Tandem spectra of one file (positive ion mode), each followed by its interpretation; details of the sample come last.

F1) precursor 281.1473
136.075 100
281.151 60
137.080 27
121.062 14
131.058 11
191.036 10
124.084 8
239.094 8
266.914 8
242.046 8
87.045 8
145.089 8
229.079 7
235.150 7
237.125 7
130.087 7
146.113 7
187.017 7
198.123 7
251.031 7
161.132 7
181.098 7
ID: Small ions: 130.087 C6H12NO2+. No confident formula. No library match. Retention 41 s.

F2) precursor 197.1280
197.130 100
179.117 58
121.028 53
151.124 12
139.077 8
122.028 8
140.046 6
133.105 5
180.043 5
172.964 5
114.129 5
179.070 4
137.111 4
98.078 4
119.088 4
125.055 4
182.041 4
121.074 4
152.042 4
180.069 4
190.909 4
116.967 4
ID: Neutral losses: H2O to 179.117. No confident formula. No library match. Retention 50 s.

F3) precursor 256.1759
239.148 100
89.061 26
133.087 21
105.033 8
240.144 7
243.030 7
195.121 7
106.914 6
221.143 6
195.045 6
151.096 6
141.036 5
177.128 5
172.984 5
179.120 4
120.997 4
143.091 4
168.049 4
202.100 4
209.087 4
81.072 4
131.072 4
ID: Neutral losses: NH3 to 239.148. No confident formula. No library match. Retention 62 s.

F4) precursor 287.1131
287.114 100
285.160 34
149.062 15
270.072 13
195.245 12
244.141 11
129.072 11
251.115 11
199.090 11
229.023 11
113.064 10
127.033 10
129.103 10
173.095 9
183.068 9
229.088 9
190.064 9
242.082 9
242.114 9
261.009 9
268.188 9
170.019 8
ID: Best ion formula, uncertain: C14H15N4O3+. This spectrum alone may not be enough to confirm it. Retention 72 s.

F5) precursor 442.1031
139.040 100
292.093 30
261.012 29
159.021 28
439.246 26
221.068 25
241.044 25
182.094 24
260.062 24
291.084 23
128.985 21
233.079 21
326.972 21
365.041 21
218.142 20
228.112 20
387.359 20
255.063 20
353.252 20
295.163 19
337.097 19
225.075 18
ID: No confident formula. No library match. Retention 87 s.

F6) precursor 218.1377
183.102 100 C10H15O3+ (H2O + NH3 lost)
165.094 19
105.032 17
215.021 14
99.044 12 C5H7O2+
155.110 8
144.082 7
141.092 7
185.131 6
192.035 5
158.120 4
190.127 4
145.079 4
210.040 4
109.065 4
199.128 4
100.851 3
173.117 3
140.108 3
123.081 3
200.031 3
181.015 3
ID: Best ion formula, uncertain: C10H20NO4+. Retention 91 s.

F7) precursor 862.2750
291.088 100 C15H15O6+
445.109 47 C29H17O5+
423.130 46
139.040 34 C7H7O3+
424.129 13 C12H26NO15+
165.058 10
446.117 10
292.088 9
189.050 6
124.045 5
423.051 5
272.013 4
282.087 4
546.120 4
153.055 4 C8H9O3+
140.039 4
336.729 4
123.047 4
395.115 3
445.189 3
653.162 3
679.098 3
ID: Best ion formula, uncertain: C40H48NO20+. Retention 94 s.

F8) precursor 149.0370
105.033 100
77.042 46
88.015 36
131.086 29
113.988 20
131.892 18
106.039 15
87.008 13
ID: No confident formula. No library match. Retention 98 s.

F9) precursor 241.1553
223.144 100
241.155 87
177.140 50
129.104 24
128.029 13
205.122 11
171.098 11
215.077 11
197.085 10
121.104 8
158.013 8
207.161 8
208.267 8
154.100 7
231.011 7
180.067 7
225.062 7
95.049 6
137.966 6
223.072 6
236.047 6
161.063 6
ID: Best ion formula, uncertain: C12H21N2O3+. Retention 108 s.

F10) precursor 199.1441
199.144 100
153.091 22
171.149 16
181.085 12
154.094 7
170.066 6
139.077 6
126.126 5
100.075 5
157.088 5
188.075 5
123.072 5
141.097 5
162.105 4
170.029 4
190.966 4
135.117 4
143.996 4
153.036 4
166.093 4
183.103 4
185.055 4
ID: Best ion formula, uncertain: C10H19N2O2+. Retention 141 s.

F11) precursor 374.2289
86.096 100 C5H12N+
132.101 66 C6H14NO2+
243.134 61 C11H19N2O4+
215.140 60 C10H19N2O3+
197.130 54
374.229 45 C17H32N3O6+ precursor
356.215 42
225.123 17 C11H17N2O3+
133.103 17
84.082 16
372.199 15
149.059 15 C9H9O2+
182.114 15 C5H16N3O4+
216.137 15
84.044 14 C4H6NO+
87.099 14
215.165 12 C12H23O3+
125.059 10 C7H9O2+
238.144 10 C13H20NO3+
316.182 10
221.142 9
263.139 9 C14H19N2O3+
ID: Likely formula C17H31N3O6 ([M+H]+, ion C17H32N3O6+). Retention 151 s.
Chance of each structure for C17H31N3O6 [M+H]+: Glu-Ile-Leu, CCC(C)C(NC(=O)C(N)CCC(=O)O)C(=O)NC(CC(C)C)C(=O)O 0.12 | Ile-Glu-Ile, CCC(C)C(N)C(=O)NC(CCC(=O)O)C(=O)NC(C(=O)O)C(C)CC 0.11 | Leu-Glu-Ile, CCC(C)C(NC(=O)C(CCC(=O)O)NC(=O)C(N)CC(C)C)C(=O)O 0.10 | Leu-Glu-Leu, CC(C)CC(N)C(=O)NC(CCC(=O)O)C(=O)NC(CC(C)C)C(=O)O 0.08 | something else 0.59

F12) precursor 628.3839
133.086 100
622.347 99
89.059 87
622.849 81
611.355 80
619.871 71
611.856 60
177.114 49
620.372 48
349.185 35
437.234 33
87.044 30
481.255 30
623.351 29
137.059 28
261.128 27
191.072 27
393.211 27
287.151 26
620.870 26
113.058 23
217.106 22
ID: Neutral losses: NH3 to 611.355. Small ions: 133.086 C6H13O3+, 89.059 C4H9O2+, 87.044 C4H7O2+. Possible markers: 133.086 (polyethylene glycol unit), 89.059 (polyethylene glycol unit). No confident formula. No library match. Retention 194 s.

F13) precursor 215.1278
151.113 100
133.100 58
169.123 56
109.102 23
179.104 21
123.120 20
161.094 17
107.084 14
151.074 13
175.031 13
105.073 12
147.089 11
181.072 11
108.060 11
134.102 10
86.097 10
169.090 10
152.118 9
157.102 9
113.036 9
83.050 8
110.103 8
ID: Ion formula C11H19O4+; adduct and structure open. Retention 217 s.

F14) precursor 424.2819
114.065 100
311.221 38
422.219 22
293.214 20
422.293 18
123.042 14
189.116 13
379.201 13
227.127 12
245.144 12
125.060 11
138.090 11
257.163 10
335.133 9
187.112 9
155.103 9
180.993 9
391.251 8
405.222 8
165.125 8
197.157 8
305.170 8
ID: Small ions: 125.060 C7H9O2+, 114.065 C4H8N3O+. No confident formula. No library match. Retention 221 s.

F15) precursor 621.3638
621.362 100 C35H49N4O6+ precursor
496.279 41 C28H38N3O5+
371.199 20
619.352 11
180.102 9 C10H14NO2+
497.269 9 C33H37O4+
204.102 6 C12H14NO2+
178.084 6
338.108 5 C27H14+•
618.321 5
619.200 5
245.127 5 C14H17N2O2+
370.184 5 C16H26N4O6+•
225.144 4 C8H21N2O5+
372.199 4 C16H28N4O6+•
451.136 4
297.121 4 C14H19NO6+•
329.184 4
618.288 4
365.132 4
353.189 4 C26H25O+
289.147 4
ID: Best ion formula, uncertain: C35H49N4O6+. This ion alone may not settle the call. Retention 227 s.

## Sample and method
Organism or sample type: Homo sapiens
Mass spectrometer: maXis
Study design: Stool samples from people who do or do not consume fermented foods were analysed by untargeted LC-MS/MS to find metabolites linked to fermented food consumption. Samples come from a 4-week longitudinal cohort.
Run details: material: feces
Project: Danone fermentation study
